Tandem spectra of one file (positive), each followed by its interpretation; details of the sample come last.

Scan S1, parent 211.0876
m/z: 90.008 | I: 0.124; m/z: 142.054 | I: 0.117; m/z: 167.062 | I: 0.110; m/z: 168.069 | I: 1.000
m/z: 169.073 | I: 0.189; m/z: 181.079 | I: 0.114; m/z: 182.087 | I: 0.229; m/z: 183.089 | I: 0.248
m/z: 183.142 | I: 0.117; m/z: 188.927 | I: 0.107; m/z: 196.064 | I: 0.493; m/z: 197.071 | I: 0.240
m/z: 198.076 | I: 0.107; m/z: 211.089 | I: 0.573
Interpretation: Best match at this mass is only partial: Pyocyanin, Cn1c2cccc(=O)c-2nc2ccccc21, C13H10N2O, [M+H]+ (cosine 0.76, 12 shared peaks). Tentative formulas, best first: C13H11N2O+ (score 0.69, explains 31%); C11H16O2P+ (score 0.19, explains 43%); C12H16ClO+ (score 0.11, explains 49%). Top candidate: [M+H]+ of C13H10N2O. Eluted at 92 s.

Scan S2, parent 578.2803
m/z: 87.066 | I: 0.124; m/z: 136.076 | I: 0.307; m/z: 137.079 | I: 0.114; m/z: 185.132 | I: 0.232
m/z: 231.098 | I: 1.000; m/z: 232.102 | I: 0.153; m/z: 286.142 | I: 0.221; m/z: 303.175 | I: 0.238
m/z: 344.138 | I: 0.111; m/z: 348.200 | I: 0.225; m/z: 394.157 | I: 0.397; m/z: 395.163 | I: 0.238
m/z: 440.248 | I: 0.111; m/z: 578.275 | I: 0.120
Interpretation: Ion formula probably C27H40N5O9+. A better scan would help confirm this. Eluted at 188 s.
Peaks: 136.076: C8H10NO+ | 185.132: C14H17+ | 231.098: C9H15N2O5+ | 286.142: C17H20NO3+ | 303.175: C22H23O+ | 344.138: C9H22N5O9+ | 395.163: C13H25N5O9+• | 440.248: C20H34N5O6+ loss of C7H6O3 | 578.275: C27H40N5O9+ (precursor)

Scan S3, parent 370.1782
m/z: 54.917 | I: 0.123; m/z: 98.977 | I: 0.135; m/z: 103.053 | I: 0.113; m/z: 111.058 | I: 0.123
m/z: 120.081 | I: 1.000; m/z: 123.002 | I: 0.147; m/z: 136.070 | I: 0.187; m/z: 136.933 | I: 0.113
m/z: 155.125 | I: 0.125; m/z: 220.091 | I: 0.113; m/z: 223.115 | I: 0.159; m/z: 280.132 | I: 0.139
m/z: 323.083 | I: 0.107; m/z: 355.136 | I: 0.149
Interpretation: Low-mass fragments fit 120.081 C8H10N+. Often a marker: 120.081 (phenylalanine immonium); isomers are possible. Eluted at 202 s.

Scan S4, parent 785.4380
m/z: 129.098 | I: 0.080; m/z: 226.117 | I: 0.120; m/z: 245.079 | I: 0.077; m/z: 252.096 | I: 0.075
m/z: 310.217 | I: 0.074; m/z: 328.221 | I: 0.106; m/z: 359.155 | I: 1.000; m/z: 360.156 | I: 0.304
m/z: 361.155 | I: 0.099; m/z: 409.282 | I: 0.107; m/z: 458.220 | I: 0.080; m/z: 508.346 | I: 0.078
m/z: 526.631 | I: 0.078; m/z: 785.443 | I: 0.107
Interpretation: C35H61N8O12+; most likely C35H60N8O12 as [M+H]+. No structure assigned. A better scan would help confirm this. Eluted at 204 s.

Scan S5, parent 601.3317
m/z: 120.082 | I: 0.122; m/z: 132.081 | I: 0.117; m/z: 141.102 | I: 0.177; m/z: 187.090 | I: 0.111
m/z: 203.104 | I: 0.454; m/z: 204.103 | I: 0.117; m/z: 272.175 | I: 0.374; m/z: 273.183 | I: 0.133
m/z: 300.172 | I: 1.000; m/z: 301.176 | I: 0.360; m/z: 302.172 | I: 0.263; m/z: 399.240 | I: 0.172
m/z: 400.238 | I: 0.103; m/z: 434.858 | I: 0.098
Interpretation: Ion formula probably C30H45N6O7+. A better scan would help confirm this. Eluted at 224 s.
Chance of each structure for C30H44N6O7 [M+H]+: CC(C)CC(N)C(=O)NC(Cc1c[nH]c2ccccc12)C(=O)NC(C(=O)N1CCCC1C(=O)NC(CO)C(=O)O)C(C)C (in silico), p=10% | CCC(C)C(N)C(=O)NC(Cc1c[nH]c2ccccc12)C(=O)NC(C(=O)N1CCCC1C(=O)NC(CO)C(=O)O)C(C)C (in silico), p=3% | none of these, p=87%
Peaks: 132.081: C9H10N+ | 141.102: C7H13N2O+ | 203.104: C9H11N6+ | 272.175: C16H22N3O+

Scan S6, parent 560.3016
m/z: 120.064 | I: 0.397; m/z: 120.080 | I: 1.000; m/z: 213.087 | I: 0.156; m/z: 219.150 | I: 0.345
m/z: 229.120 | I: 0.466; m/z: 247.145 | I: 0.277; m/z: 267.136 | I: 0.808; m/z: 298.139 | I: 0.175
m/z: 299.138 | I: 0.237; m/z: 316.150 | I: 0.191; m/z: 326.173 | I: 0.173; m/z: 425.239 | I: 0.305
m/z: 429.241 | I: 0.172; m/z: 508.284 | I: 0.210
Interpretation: Tentative formulas, best first: C27H47NO9P+ (score 0.09, explains 96%). Low-mass fragments fit 120.080 C8H10N+, 120.064 C4H10NO3+. Often a marker: 120.080 (phenylalanine immonium); isomers are possible. Eluted at 264 s.

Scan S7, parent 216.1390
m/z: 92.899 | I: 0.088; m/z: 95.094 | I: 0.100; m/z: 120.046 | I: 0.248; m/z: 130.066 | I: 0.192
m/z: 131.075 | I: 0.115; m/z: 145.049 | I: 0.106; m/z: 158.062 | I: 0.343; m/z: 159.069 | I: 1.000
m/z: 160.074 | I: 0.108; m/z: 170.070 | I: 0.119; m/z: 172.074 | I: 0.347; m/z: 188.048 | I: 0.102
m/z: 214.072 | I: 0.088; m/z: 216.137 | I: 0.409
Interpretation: Ion formula C14H18NO+; adduct and structure open. A better scan would help confirm this. Eluted at 269 s.

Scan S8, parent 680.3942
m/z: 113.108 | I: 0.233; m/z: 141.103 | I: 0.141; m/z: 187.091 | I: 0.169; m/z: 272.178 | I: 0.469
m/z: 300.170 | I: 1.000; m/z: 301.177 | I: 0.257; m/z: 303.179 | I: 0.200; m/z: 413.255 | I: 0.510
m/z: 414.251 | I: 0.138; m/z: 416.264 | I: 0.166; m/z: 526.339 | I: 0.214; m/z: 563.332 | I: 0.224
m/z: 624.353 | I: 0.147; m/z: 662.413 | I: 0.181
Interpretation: Low-mass fragments fit 141.103 C7H13N2O+, 113.108 C6H13N2+. Eluted at 285 s.

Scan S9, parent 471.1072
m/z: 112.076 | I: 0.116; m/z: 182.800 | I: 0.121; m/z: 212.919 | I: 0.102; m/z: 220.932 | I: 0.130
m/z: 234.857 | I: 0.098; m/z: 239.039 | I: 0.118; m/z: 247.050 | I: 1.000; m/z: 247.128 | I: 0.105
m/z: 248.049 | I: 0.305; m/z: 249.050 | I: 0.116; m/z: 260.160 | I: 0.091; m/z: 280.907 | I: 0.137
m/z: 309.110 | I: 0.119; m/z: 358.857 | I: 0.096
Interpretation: Tentatively phenazine-1-carboxylic acid, O=C(O)c1cccc2nc3ccccc3nc12 or a related isomer (C13H8N2O2, [2M+Na]+). This ion alone may not settle the call. Eluted at 287 s.

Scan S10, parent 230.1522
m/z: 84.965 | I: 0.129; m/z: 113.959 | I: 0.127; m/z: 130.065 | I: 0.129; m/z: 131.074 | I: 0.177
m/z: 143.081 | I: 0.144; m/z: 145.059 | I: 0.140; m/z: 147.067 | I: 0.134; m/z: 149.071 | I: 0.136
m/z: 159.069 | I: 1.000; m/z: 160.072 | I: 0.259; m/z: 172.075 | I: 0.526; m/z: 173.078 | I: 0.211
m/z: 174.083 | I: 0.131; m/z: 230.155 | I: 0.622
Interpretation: Ion formula probably C15H20NO+. A better scan would help confirm this. Eluted at 297 s.

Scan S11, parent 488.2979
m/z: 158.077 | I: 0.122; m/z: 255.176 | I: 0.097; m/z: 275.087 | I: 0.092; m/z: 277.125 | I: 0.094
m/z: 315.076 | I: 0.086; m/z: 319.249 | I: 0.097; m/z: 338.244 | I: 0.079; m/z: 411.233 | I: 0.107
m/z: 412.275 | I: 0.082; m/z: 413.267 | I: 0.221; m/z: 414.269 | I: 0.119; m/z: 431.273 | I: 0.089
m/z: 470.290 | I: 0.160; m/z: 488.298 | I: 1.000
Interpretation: Ion formula C26H43NNaO6+; adduct and structure open. A better scan would help confirm this. Eluted at 302 s.

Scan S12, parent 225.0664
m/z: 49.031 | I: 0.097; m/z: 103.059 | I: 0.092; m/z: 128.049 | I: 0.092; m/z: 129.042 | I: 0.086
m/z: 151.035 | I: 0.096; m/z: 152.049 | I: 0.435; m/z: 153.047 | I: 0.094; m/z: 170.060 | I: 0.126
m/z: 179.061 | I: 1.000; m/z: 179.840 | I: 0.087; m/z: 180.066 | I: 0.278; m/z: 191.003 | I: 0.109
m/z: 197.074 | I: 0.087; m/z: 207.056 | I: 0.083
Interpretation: Tentatively phenazine-1-carboxylic acid, O=C(O)c1cccc2nc3ccccc3nc12 (C13H8N2O2, [M+H]+). Eluted at 317 s.
Chance of each structure for C13H8N2O2 [M+H]+: phenazine-1-carboxylic acid, O=C(O)c1cccc2nc3ccccc3nc12, p=61% | none of these, p=39%
Peaks: 128.049: C9H6N+ loss of C4H3NO2 | 152.049: C11H6N+ loss of C2H3NO2 | 170.060: C11H8NO+ loss of C2HNO | 179.061: C12H7N2+ loss of CH2O2 | 207.056: C13H7N2O+ loss of H2O

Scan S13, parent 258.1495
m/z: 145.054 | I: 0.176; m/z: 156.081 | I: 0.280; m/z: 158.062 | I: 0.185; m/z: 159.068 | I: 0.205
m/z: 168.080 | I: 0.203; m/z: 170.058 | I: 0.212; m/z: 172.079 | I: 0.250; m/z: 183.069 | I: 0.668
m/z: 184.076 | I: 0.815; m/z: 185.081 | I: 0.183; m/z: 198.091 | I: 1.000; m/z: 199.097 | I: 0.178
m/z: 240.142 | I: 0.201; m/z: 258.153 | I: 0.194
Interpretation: Tentative formulas, best first: C16H20NO2+ (score 0.93, explains 49%). Top candidate: [M+H]+ of C16H19NO2. If C16H20NO2+: peaks explained: 198.091 C13H12NO+, 184.076 C12H10NO+, 168.080 C12H10N+, 156.081 C11H10N+. Eluted at 319 s.

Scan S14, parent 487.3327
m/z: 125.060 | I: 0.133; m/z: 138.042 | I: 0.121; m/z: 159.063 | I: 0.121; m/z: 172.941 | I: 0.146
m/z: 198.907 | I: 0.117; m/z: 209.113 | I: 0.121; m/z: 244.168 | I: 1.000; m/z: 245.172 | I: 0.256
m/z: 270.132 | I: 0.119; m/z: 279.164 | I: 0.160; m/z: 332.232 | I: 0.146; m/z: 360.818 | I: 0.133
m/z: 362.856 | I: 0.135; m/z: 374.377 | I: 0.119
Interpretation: Ion formula probably C32H43N2O2+. A better scan would help confirm this. Much of the strong signal is not assigned to this ion. Eluted at 326 s.

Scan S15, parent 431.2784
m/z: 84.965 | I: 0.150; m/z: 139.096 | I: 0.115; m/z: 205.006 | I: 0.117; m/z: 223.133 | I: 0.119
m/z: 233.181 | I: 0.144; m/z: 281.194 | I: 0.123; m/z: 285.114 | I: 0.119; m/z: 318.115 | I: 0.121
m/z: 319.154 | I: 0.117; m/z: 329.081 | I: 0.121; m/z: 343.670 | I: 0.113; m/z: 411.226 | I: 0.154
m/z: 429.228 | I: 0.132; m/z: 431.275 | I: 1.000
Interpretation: Ion formula probably C24H40NaO5+. This ion alone may not settle the call. Much of the strong signal is not assigned to this ion. Eluted at 332 s.

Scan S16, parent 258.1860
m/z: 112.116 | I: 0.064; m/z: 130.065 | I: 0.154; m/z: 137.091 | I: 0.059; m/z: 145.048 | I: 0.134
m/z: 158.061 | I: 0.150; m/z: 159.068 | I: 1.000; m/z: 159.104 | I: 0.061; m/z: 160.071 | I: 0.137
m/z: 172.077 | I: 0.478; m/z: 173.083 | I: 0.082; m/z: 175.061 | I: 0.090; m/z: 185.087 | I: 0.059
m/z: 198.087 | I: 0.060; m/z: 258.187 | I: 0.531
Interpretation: Tentatively 2-n-octyl-4-hydroxyquinoline, CCCCCCCCc1cc(=O)c2ccccc2[nH]1 (C17H23NO, [M+H]+). Eluted at 351 s.
Chance of each structure for C17H23NO [M+H]+: 2-n-octyl-4-hydroxyquinoline, CCCCCCCCc1cc(=O)c2ccccc2[nH]1, p=56% | 2-(6-methylheptyl)-1H-quinolin-4-one, CC(C)CCCCCc1cc(=O)c2ccccc2[nH]1, p=5% | 2-(4-methylheptyl)-1H-quinolin-4-one, CCCC(C)CCCc1cc(=O)c2ccccc2[nH]1, p=4% | none of these, p=35%
Peaks: 130.065: C9H8N+ loss of C8H16O | 158.061: C10H8NO+ loss of C7H16 | 159.068: C10H9NO+• | 172.077: C11H10NO+ loss of C6H14 | 258.187: C17H24NO+ (precursor)

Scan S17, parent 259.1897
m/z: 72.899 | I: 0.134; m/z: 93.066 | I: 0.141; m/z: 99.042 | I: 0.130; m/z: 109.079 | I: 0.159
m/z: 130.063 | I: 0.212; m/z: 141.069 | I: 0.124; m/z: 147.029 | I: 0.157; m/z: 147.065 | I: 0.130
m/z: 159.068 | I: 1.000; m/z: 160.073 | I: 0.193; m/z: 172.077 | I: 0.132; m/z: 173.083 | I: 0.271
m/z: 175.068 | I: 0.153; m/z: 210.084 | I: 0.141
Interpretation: Unknown. Eluted at 353 s.

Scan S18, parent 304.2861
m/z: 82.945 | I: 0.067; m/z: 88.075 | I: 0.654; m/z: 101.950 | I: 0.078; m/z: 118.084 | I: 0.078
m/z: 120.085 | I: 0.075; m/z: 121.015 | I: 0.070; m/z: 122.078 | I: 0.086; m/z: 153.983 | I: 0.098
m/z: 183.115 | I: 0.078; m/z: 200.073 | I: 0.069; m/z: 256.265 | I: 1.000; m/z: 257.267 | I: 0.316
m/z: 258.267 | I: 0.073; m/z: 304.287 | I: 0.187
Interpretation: Ion formula probably C17H38NO3+. Eluted at 361 s.
Peaks: 88.075: C4H10NO+ | 256.265: C16H34NO+ loss of CH4O2 | 304.287: C17H38NO3+ (precursor)

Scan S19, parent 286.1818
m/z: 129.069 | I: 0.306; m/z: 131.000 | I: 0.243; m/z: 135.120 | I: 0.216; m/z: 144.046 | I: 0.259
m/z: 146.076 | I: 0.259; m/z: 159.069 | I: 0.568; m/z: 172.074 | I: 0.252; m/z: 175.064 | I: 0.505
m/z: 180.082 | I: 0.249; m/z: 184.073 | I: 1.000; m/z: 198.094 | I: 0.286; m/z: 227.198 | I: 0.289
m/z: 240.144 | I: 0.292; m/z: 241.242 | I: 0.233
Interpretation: Not annotated. Eluted at 361 s.

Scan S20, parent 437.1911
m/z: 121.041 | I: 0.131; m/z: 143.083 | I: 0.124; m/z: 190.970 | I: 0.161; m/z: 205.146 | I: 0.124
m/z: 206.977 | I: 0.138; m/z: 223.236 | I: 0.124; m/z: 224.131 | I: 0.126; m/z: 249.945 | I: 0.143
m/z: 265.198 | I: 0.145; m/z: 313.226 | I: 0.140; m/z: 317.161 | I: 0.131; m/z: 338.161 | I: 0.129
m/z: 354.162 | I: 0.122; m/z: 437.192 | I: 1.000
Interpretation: Ion formula probably C24H30NaO6+. A better scan would help confirm this. Much of the strong signal is not assigned to this ion. Eluted at 369 s.

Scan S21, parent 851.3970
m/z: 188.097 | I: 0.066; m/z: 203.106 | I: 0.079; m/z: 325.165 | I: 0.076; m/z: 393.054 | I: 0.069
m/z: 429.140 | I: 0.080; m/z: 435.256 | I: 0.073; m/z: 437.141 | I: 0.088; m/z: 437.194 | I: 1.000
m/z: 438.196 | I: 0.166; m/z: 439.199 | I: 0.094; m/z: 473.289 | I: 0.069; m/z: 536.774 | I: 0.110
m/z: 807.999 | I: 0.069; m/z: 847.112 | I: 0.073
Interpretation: Ion formula probably C48H60NaO12+. A better scan would help confirm this. Eluted at 372 s.
Peaks: 203.106: C13H15O2+ | 325.165: C17H25O6+ | 429.140: C19H25O11+ | 439.199: C22H31O9+

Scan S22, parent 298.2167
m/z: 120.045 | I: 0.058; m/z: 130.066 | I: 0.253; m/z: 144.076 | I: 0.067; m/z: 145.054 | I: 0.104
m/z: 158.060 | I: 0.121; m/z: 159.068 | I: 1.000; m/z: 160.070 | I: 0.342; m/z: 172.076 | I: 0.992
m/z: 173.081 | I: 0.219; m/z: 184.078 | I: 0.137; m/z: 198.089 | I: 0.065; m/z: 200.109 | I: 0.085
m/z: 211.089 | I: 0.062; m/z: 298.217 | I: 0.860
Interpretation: C20H28NO+; most likely C20H27NO as [M+H]+. No structure assigned. A better scan would help confirm this. Eluted at 393 s.
Chance of each structure for C20H27NO [M+H]+: 2-[(Z)-undec-4-enyl]-1H-quinolin-4-one, CCCCCCC=CCCCc1cc(=O)c2ccccc2[nH]1, p=12% | 3-ethyl-2-non-2-enyl-1H-quinolin-4-one, CCCCCCC=CCc1[nH]c2ccccc2c(=O)c1CC, p=3% | none of these, p=85%
Peaks: 120.045: C7H6NO+ loss of C13H22 | 130.066: C9H8N+ loss of C11H20O | 158.060: C10H8NO+ loss of C10H20 | 159.068: C10H9NO+• | 172.076: C11H10NO+ loss of C9H18 | 298.217: C20H28NO+ (precursor)

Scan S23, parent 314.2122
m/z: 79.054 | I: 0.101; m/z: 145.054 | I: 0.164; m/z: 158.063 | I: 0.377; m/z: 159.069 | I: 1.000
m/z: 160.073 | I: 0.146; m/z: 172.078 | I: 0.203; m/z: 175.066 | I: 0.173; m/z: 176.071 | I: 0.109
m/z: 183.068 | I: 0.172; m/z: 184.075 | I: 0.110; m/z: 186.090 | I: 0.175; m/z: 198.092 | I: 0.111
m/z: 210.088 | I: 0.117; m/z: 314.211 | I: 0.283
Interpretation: C20H28NO2+; most likely C20H27NO2 as [M+H]+. No structure assigned. Eluted at 396 s.

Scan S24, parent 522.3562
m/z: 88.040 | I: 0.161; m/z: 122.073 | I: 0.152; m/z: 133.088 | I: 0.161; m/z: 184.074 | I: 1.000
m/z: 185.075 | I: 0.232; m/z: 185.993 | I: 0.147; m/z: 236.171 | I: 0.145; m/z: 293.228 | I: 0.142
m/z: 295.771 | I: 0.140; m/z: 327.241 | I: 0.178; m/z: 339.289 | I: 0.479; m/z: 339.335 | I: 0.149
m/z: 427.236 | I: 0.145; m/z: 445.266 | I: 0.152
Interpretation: Ion formula probably C26H53NO7P+. Eluted at 415 s.

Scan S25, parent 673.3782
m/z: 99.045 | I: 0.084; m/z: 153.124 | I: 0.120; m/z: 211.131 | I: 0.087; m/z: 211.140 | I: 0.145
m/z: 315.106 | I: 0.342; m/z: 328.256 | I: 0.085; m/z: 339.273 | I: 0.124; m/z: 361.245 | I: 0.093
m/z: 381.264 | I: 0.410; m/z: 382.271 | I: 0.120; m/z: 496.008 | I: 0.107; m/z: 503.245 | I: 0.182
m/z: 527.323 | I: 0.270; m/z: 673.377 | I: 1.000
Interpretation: Ion formula probably C32H58NaO13+. Eluted at 417 s.
Chance of each structure for C32H58O13 [M+Na]+: Rha-Rha-C10-C10, CCCCCCCC(CC(=O)O)OC(=O)CC(CCCCCCC)OC1OC(C)C(O)C(O)C1OC1OC(C)C(O)C(O)C1O, p=38% | CCCCCCCC(CC(=O)O)OC(=O)CC(CCCCCCC)OC1OC(C)C(O)C(OC2OC(C)C(O)C(O)C2O)C1O, p=6% | CCCCCC(C)C(CC(=O)O)OC(=O)CC(OC1OC(C)C(O)C(O)C1OC1OC(C)C(O)C(O)C1O)C(C)CCCCC, p=5% | none of these, p=51%
Peaks: 99.045: C5H7O2+ | 153.124: C8H18NaO+ | 381.264: C22H37O5+ | 527.323: C28H47O9+ loss of C4H11NaO4 | 673.377: C32H58NaO13+ (precursor)

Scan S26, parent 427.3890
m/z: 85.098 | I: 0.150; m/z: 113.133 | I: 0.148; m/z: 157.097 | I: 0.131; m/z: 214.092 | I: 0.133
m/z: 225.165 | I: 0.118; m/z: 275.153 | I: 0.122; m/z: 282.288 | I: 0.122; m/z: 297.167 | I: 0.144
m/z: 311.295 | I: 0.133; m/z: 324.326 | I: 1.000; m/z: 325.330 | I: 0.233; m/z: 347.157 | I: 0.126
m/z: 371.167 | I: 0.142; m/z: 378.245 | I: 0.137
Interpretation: Ion formula C25H51N2O3+; adduct and structure open. A better scan would help confirm this. Eluted at 441 s.

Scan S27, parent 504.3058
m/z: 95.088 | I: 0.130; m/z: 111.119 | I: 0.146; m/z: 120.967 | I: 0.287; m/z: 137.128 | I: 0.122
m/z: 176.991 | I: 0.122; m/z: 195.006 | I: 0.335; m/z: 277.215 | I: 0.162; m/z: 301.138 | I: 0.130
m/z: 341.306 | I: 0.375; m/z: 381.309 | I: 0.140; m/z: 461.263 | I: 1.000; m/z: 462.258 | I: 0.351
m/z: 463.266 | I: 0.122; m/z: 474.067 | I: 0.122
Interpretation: Likely the lipid LPE 18:0 (C23H48NO7P, [M+Na]+). Eluted at 446 s.
Peaks: 120.967: C2H2O4P+ | 176.991: C3H7NaO5P+ | 341.306: C21H41O3+ loss of C2H7NNaO4P | 461.263: C21H43NaO7P+ loss of C2H5N | 462.258: C20H42NNaO7P+ loss of C3H6

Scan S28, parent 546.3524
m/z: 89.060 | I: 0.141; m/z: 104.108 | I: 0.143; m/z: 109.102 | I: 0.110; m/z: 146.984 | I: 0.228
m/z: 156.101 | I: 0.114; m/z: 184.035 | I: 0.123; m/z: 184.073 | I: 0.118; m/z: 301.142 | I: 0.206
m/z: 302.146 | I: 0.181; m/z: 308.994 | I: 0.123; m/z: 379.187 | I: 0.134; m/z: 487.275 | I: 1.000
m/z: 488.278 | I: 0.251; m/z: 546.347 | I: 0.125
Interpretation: Ion formula C26H54NNaO7P+; adduct and structure open. A better scan would help confirm this. Eluted at 451 s.

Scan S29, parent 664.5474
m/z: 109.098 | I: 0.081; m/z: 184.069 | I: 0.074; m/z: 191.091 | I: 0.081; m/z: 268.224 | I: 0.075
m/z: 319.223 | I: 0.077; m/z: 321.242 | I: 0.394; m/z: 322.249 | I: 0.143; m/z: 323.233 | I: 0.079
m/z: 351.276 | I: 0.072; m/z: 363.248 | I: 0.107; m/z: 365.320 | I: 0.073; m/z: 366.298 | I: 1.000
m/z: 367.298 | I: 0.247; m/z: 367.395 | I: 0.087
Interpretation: Ion formula probably C40H74NO6+. A better scan would help confirm this. Eluted at 468 s.
Peaks: 191.091: C8H15O5+ | 321.242: C20H33O3+ | 322.249: C20H34O3+• | 365.320: C27H41+ | 366.298: C22H40NO3+ | 367.395: C25H51O+

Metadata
Organism or sample type: Pseudomonas aeruginosa
Instrument: maXis
Treatment: bicarbonate
Strain: PACF08
Study: Bicarbonate and Pseudomonas 3D
Tags: 3D Microbial culture
Repository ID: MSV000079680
